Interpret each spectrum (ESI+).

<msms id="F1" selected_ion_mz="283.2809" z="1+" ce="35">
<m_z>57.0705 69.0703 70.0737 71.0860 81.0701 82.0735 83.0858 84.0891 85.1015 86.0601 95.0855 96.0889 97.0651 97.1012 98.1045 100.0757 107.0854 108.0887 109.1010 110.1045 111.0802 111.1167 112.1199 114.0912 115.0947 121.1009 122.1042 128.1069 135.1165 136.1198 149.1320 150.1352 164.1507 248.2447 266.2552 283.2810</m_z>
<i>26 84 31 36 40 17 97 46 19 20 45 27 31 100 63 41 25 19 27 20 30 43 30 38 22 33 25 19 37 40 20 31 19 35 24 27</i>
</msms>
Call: Probably FA 18:1 amide, C18H35NO, as [M+H]+. The selected precursor is its M+1 isotope peak. Eluted at 135 s.

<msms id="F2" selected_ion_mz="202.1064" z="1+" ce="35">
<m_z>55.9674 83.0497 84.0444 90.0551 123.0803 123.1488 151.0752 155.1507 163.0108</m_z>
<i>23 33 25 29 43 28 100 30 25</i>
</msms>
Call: Tentative composition C9H16NO4+. The spectrum may be mixed. Eluted at 227 s.

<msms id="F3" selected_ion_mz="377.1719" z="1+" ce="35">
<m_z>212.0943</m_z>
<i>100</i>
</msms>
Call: Candidate ion formulas, none certain: C16H29N2O6S+ (80% of fragment height). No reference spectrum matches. Eluted at 246 s.

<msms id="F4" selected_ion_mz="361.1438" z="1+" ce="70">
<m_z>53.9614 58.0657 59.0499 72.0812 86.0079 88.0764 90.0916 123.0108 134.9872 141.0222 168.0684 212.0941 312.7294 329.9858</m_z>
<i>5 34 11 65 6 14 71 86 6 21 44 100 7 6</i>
<annotation>"" "C3H8N+" "C3H7O+" "C4H10N+" "" "C4H10NO+" "C4H12NO+" "C3H7O3S+" "" "C3H9O4S+" "C5H14NO3S+" "C7H18NO4S+" "" ""</annotation>
</msms>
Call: Tentative composition C12H29N2O6S2+. Eluted at 294 s.
Structure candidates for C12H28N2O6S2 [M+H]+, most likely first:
CN(CCCCN(C)CCOS(C)(=O)=O)CCOS(C)(=O)=O, p=13%
CCN(CCCS(=O)(=O)O)CCN(CC)CCCS(=O)(=O)O, p=5%
not listed, p=82%

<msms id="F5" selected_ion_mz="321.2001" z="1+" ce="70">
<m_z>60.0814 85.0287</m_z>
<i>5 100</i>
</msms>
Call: Low-mass fragments fit 85.0287 C4H5O2+. Commonly read as 85.0287 (the acylcarnitine marker), though other structures fit. Candidate ion formulas, none certain: C14H29N2O6+ (84% of fragment height). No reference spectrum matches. Eluted at 294 s.

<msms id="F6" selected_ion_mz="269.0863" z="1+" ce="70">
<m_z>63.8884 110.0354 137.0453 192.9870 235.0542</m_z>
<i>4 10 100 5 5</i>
<annotation>"" "C4H4N3O+" "C5H5N4O+" "" ""</annotation>
</msms>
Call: Ion C10H13N4O5+, likely [M+H]+ of C10H12N4O5; structure open. Eluted at 307 s.
Structure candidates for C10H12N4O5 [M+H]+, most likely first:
Allopurinol riboside, OCC1OC(n2ncc3c(O)ncnc32)C(O)C1O, p=30%
Inosine, O=c1nc[nH]c2c1ncn2C1OC(CO)C(O)C1O, p=30%
not listed, p=40%

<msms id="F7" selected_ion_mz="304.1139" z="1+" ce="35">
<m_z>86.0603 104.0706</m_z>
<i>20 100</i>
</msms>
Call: Candidate ion formulas, none certain: C9H23NO8P+ (86% of fragment height). Assuming C9H23NO8P+: assigned ions: 104.0706 C4H10NO2+, 86.0603 C4H8NO+. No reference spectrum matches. Eluted at 316 s.

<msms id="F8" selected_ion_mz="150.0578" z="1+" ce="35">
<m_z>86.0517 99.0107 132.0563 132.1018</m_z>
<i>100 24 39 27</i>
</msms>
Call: Tentative composition C5H12NO2S+. Some main peaks are unassigned, so the spectrum may be mixed. The spectrum may be mixed. Eluted at 614 s.

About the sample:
Source: Mus musculus
Acquired on: Thermo Q Exactive Orbitrap
Study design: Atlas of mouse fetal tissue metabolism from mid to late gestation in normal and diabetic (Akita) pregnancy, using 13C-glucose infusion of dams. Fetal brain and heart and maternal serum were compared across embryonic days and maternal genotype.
Genotype: wild type dam
Treatment: 13C-glucose infusion of dam for 3 hours
Material: fetal brain
Time: embryonic day 12
Health: normal pregnancy (euglycemic)
Data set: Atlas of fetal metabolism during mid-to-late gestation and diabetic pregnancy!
